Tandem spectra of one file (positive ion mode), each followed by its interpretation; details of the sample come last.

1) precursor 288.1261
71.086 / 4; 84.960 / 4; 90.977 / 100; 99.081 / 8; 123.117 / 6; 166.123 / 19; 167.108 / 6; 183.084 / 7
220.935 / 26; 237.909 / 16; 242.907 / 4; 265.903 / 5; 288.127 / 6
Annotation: Small ions: 166.123 C10H16NO+, 123.117 C9H15+, 99.081 C6H11O+. No confident formula. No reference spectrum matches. Elutes at 212 s.

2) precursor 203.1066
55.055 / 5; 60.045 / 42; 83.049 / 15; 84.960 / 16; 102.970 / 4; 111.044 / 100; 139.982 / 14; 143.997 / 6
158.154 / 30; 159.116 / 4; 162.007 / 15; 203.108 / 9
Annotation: Small ions: 111.044 C6H7O2+, 83.049 C5H7O+, 55.055 C4H7+. No confident formula. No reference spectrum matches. Elutes at 277 s.

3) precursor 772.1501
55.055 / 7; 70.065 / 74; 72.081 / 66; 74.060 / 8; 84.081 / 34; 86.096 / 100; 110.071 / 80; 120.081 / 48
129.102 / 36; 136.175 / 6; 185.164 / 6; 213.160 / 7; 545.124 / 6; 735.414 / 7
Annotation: Small ions: 129.102 C6H13N2O+, 120.081 C8H10N+, 110.071 C5H8N3+, 86.096 C5H12N+, 84.081 C5H10N+, 74.060 C3H8NO+, 72.081 C4H10N+, 70.065 C4H8N+, 55.055 C4H7+. No confident formula. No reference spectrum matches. Elutes at 267 s.

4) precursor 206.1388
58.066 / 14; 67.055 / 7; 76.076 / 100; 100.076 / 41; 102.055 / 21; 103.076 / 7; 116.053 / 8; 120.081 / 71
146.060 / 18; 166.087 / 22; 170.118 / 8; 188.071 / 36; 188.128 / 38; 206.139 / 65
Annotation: Tentatively Dexpanthenol, CC(C)(CO)C(O)C(=O)NCCCO (C9H19NO4, [M+H]+). Confidence 0.58. Elutes at 34 s.
Candidates for C9H19NO4 [M+H]+, with the chance of each: Dexpanthenol, CC(C)(CO)C(O)C(=O)NCCCO (0.58) | not listed (0.42)
Peak assignments: 206.139 C9H20NO4+ precursor | 188.128 C9H18NO3+ | 170.118 C9H16NO2+ | 120.081 C8H10N+ | 103.076 C5H11O2+ | 102.055 C4H8NO2+ | 100.076 C5H10NO+ | 76.076 C3H10NO+ | 67.055 C5H7+ | 58.066 C3H8N+

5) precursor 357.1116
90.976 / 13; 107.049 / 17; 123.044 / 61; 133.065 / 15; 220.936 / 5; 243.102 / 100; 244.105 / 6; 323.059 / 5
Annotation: The ion is C15H21N2O6S+. Another ion of the same compound would help confirm this. Elutes at 206 s.

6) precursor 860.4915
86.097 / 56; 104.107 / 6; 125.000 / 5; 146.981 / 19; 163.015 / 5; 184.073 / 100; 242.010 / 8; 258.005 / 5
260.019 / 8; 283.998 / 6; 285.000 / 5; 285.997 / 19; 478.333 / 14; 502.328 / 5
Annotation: Small ions: 104.107 C5H14NO+, 86.097 C5H12N+. No confident formula. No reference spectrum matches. Elutes at 515 s.

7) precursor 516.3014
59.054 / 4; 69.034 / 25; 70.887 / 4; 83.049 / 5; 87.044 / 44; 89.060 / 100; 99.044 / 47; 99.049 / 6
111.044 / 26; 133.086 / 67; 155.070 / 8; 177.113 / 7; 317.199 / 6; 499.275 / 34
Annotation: Tentative composition C22H46NO12+. Confidence 0.69. Elutes at 165 s.
Candidates for C22H42O12 [M+NH4]+, with the chance of each: OCCOCCOCCOCCOC1COC2C(OCCOCCOCCOCCO)COC12 (0.28) | O=C(CCCCC(=O)OCCOCCOCCOCCO)OCCOCCOCCOCCO (0.06) | OCCOCCOCCOCCOCCOC1COC2C(OCCOCCOCCO)COC12 (in silico) (0.03) | not listed (0.63)
Peak assignments: 499.275 C22H43O12+ | 177.113 C8H17O4+ | 155.070 C8H11O3+ | 133.086 C6H13O3+ | 111.044 C6H7O2+ | 99.044 C5H7O2+ | 89.060 C4H9O2+ | 87.044 C4H7O2+ | 83.049 C5H7O+ | 69.034 C4H5O+

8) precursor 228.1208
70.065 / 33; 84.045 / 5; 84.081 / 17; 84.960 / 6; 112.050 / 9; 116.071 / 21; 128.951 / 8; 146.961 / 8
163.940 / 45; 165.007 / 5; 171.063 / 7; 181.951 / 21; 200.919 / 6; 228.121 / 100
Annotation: The ion is C9H19NNaO4+. Another ion of the same compound would help confirm this. Elutes at 35 s.

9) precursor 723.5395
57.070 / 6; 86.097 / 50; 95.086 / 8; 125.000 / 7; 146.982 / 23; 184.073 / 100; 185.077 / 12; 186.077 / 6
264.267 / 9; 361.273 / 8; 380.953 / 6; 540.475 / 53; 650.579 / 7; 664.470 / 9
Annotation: Tentative composition C39H77N2NaO6P+. Confidence 0.75. Elutes at 447 s.
Peak assignments: 664.470 C36H68NNaO6P+ | 540.475 C34H63NNaO2+ | 264.267 C16H35NNa+ | 146.982 C2H5NaO4P+ | 95.086 C7H11+ | 86.097 C5H12N+ | 57.070 C4H9+

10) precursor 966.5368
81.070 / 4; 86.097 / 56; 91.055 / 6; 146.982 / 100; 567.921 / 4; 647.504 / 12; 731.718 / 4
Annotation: Small ions: 91.055 C7H7+, 86.097 C5H12N+. No confident formula. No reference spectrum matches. Elutes at 494 s.

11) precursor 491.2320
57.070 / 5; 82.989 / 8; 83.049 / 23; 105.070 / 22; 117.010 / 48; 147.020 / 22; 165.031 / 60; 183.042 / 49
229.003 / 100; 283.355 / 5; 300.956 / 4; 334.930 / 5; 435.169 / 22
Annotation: C23H41O7P2+; most likely C23H40O7P2 as [M+H]+. No structure assigned. Class: Benzene and substituted derivatives. Confidence 0.79. Elutes at 441 s.
Peak assignments: 435.169 C19H33O7P2+ | 229.003 C5H11O6P2+ | 165.031 C5H10O4P+ | 147.020 C5H8O3P+ | 105.070 C8H9+ | 83.049 C5H7O+ | 82.989 H4O3P+ | 57.070 C4H9+

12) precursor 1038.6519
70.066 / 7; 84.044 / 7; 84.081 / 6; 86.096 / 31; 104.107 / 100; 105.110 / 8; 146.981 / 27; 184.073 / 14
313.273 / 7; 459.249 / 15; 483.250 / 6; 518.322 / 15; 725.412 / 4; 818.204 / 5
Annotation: Small ions: 104.107 C5H14NO+, 86.096 C5H12N+, 84.081 C5H10N+, 84.044 C4H6NO+, 70.066 C4H8N+. No confident formula. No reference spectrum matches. Elutes at 372 s.

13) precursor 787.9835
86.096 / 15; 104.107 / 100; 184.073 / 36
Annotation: Small ions: 104.107 C5H14NO+, 86.096 C5H12N+. No confident formula. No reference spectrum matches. Elutes at 378 s.

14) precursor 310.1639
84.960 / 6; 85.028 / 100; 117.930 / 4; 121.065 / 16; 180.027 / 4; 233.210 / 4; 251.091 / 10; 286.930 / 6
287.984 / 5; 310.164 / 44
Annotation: Tentative composition C16H24NO5+. This scan alone may not settle the call. Confidence 0.89. Elutes at 128 s.
Peak assignments: 310.164 C16H24NO5+ precursor | 251.091 C13H15O5+ | 121.065 C8H9O+ | 85.028 C4H5O2+

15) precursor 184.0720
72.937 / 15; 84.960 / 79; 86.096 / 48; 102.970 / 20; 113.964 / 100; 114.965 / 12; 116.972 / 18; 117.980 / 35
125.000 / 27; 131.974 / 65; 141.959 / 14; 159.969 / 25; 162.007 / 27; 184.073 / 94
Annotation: Neutral losses: C3H9N to 125.000. Small ions: 86.096 C5H12N+. No confident formula. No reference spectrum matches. Elutes at 370 s.

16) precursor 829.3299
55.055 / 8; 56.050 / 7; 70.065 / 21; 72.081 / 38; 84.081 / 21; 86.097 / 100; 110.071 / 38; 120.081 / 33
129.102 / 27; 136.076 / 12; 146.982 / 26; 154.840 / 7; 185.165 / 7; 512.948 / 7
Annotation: Small ions: 136.076 C8H10NO+, 129.102 C6H13N2O+, 120.081 C8H10N+, 110.071 C5H8N3+, 86.097 C5H12N+, 84.081 C5H10N+, 72.081 C4H10N+, 70.065 C4H8N+, 56.050 C3H6N+, 55.055 C4H7+. No confident formula. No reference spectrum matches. Elutes at 290 s.

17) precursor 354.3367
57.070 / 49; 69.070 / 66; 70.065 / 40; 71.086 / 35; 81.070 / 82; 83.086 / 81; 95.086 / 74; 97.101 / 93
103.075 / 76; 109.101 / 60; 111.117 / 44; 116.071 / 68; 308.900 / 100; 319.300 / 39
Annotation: The ion is C22H44NO2+. Confidence 1.00. Elutes at 477 s.
Peak assignments: 319.300 C22H39O+ | 116.071 C5H10NO2+ | 111.117 C8H15+ | 109.101 C8H13+ | 103.075 C5H11O2+ | 97.101 C7H13+ | 95.086 C7H11+ | 83.086 C6H11+ | 81.070 C6H9+ | 71.086 C5H11+ | 70.065 C4H8N+ | 69.070 C5H9+ | 57.070 C4H9+

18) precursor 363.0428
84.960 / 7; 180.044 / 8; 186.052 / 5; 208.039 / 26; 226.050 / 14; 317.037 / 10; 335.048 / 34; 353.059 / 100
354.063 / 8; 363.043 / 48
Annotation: Neutral losses: CO to 335.048, CH2O2 to 317.037. No confident formula. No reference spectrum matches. Elutes at 140 s.

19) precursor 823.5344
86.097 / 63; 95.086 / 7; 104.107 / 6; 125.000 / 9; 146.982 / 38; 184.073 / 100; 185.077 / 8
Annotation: Small ions: 104.107 C5H14NO+, 95.086 C7H11+, 86.097 C5H12N+. No confident formula. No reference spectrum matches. Elutes at 484 s.

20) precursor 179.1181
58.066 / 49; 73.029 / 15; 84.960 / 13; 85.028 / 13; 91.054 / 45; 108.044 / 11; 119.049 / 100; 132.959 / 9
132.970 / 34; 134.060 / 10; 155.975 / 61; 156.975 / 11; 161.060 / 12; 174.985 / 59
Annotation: Small ions: 108.044 C6H6NO+, 91.054 C7H7+, 58.066 C3H8N+. No confident formula. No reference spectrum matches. Elutes at 72 s.

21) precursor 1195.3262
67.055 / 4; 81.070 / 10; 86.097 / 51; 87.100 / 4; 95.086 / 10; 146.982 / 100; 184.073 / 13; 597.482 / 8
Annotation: Small ions: 95.086 C7H11+, 86.097 C5H12N+, 81.070 C6H9+. No confident formula. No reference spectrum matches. Elutes at 515 s.

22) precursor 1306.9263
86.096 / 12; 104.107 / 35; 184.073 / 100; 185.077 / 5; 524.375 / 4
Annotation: Small ions: 104.107 C5H14NO+, 86.096 C5H12N+. No confident formula. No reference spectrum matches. Elutes at 417 s.

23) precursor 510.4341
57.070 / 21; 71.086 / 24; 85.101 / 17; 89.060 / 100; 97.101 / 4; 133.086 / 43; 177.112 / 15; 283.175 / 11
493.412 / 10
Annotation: [M+NH4]+ of C27H56O7; a weak lead is CCCCCCCCCCCCCCCOCCOCCOCCOCCOCCOCCO or something close to it. Class: Organooxygen compounds. Confidence 0.52. Elutes at 498 s.
Candidates for C27H56O7 [M+NH4]+, with the chance of each: CCCCCCCCCCCCCCCOCCOCCOCCOCCOCCOCCO (0.34) | not listed (0.66)
Peak assignments: 283.175 C12H27O7+ | 97.101 C7H13+ | 85.101 C6H13+ | 71.086 C5H11+ | 57.070 C4H9+

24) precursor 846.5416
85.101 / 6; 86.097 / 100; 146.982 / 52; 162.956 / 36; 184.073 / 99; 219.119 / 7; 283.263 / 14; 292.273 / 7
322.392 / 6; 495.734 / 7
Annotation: Small ions: 86.097 C5H12N+, 85.101 C6H13+. No confident formula. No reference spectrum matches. Elutes at 485 s.

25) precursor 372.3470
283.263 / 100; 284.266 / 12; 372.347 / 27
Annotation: Likely 2-hexadecanoyloxyethyl-(2-hydroxyethyl)-dimethylazanium, CCCCCCCCCCCCCCCC(=O)OCC[N+](C)(C)CCO or a close isomer (C22H46NO3, [M]+). Confidence 0.79. Elutes at 410 s.
Candidates for C22H46NO3 [M]+, with the chance of each: 2-hexadecanoyloxyethyl-(2-hydroxyethyl)-dimethylazanium, CCCCCCCCCCCCCCCC(=O)OCC[N+](C)(C)CCO (0.79) | not listed (0.21)
Peak assignments: 372.347 C22H46NO3+ precursor | 283.263 C18H35O2+

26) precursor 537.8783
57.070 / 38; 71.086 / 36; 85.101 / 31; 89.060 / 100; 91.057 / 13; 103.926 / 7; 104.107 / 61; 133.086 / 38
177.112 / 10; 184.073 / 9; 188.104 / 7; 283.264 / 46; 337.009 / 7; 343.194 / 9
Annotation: Small ions: 133.086 C6H13O3+, 104.107 C5H14NO+, 89.060 C4H9O2+, 85.101 C6H13+, 71.086 C5H11+, 57.070 C4H9+. No confident formula. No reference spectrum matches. Elutes at 495 s.

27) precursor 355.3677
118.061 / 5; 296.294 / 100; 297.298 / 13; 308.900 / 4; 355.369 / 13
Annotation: [M]+ of C22H47N2O; a weak lead is 3-(hexadecanoylamino)propyl-trimethylazanium, CCCCCCCCCCCCCCCC(=O)NCCC[N+](C)(C)C or something close to it. Confidence 0.59. Elutes at 389 s.
Candidates for C22H47N2O [M]+, with the chance of each: 3-(hexadecanoylamino)propyl-trimethylazanium, CCCCCCCCCCCCCCCC(=O)NCCC[N+](C)(C)C (0.59) | not listed (0.41)
Peak assignments: 355.369 C22H47N2O+ precursor | 296.294 C19H38NO+

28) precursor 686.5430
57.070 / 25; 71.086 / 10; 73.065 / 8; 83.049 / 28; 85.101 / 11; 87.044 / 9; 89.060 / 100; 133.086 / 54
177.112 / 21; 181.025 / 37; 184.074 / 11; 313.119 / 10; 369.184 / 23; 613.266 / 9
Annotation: [M+NH4]+ of C35H72O11; a weak lead is CCCCCCCCCCCCCCCOCCOCCOCCOCCOCCOCCOCCOCCOCCOCCO or something close to it. Class: Organooxygen compounds. Confidence 0.62. Elutes at 491 s.
Candidates for C35H72O11 [M+NH4]+, with the chance of each: CCCCCCCCCCCCCCCOCCOCCOCCOCCOCCOCCOCCOCCOCCOCCO (0.62) | not listed (0.38)
Peak assignments: 184.074 C9H12O4+• | 177.112 C8H17O4+ | 133.086 C6H13O3+ | 89.060 C4H9O2+ | 87.044 C4H7O2+ | 85.101 C6H13+ | 83.049 C5H7O+ | 73.065 C4H9O+ | 71.086 C5H11+ | 57.070 C4H9+

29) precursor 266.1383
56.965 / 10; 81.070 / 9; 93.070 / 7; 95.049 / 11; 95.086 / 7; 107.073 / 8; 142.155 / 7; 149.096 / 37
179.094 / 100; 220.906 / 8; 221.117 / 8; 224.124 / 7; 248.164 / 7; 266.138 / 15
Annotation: Tentative composition C14H20NO4+. Confidence 0.77. Elutes at 273 s.
Peak assignments: 266.138 C14H20NO4+ precursor | 221.117 C13H17O3+ | 179.094 C10H13NO2+• | 149.096 C10H13O+ | 95.086 C7H11+ | 95.049 C6H7O+ | 93.070 C7H9+ | 81.070 C6H9+
